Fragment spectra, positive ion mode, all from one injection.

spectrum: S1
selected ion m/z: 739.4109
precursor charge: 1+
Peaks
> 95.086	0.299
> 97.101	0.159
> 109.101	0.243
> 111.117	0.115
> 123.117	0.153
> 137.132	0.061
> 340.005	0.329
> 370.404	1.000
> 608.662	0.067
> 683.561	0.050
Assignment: By mass alone: 123.117 C9H15+, 111.117 C8H15+, 109.101 C8H13+, 97.101 C7H13+, 95.086 C7H11+. No formula scored well. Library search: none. Retention 3827 s.

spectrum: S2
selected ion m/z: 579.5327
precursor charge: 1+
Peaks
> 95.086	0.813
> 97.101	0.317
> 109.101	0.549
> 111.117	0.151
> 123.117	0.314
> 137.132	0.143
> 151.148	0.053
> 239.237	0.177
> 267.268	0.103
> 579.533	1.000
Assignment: Ion formula probably C37H71O4+. Retention 3829 s.
Assigned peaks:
  95.086 = C7H11+
  97.101 = C7H13+
  109.101 = C8H13+
  111.117 = C8H15+
  123.117 = C9H15+
  137.132 = C10H17+
  151.148 = C11H19+
  239.237 = C16H31O+
  267.268 = C18H35O+
  579.533 = C37H71O4+ (precursor)

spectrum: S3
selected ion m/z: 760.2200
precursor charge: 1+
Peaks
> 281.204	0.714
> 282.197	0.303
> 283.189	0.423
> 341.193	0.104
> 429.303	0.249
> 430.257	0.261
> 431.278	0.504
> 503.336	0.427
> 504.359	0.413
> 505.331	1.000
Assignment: Likely siloxane background ion. A better scan would help confirm this. Confidence 0.93. Retention 3831 s.

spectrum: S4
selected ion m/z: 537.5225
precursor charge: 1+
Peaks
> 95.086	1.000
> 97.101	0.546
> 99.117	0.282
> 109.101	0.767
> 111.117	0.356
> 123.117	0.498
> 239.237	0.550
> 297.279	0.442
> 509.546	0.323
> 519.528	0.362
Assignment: By mass alone: 123.117 C9H15+, 111.117 C8H15+, 109.101 C8H13+, 99.117 C7H15+, 97.101 C7H13+, 95.086 C7H11+. Candidate ion formulas, none certain: C35H69O3+, score 0.30. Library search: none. Retention 3831 s.

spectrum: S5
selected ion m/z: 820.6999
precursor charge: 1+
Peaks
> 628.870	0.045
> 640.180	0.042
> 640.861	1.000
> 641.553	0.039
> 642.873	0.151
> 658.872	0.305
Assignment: Composition C50H94NO7+; not identified further. A better scan would help confirm this. Some main peaks are unassigned, so the spectrum may be mixed. Retention 3832 s.

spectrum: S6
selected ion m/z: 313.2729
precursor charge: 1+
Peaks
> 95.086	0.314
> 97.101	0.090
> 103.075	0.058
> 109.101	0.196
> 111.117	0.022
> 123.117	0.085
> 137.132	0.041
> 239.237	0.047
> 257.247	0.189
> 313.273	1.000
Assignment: Likely the lipid MG 16:0 (C19H38O4, [M+H-H2O]+). Confidence 0.73. Retention 3833 s.
Assigned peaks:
  95.086 = C7H11+
  97.101 = C7H13+
  103.075 = C5H11O2+
  109.101 = C8H13+
  111.117 = C8H15+
  123.117 = C9H15+
  137.132 = C10H17+
  239.237 = C16H31O+ (loss of C3H6O2)
  257.247 = C16H33O2+ (loss of C3H4O)
  313.273 = C19H37O3+ (precursor)

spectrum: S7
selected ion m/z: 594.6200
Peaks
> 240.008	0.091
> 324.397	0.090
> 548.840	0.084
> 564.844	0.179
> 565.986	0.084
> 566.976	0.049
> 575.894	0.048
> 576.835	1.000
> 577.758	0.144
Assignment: Likely inorganic or metal-containing ion. A better scan would help confirm this. Confidence 0.78. Retention 3837 s.

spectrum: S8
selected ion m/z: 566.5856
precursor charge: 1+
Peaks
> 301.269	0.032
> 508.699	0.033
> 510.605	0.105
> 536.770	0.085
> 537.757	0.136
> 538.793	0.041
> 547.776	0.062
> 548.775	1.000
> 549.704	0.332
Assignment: Composition C37H76NO2+; not identified further. A better scan would help confirm this. Retention 3837 s.

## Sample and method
Source: Homo sapiens
Acquired on: LTQ Orbitrap Velos
Study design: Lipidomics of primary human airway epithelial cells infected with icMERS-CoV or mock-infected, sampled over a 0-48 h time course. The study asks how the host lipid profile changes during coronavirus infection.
Time: 12 h
Treatment: mock infection
Method: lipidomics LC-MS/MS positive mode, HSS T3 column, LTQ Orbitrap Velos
Material: primary human airway epithelial cells
Project: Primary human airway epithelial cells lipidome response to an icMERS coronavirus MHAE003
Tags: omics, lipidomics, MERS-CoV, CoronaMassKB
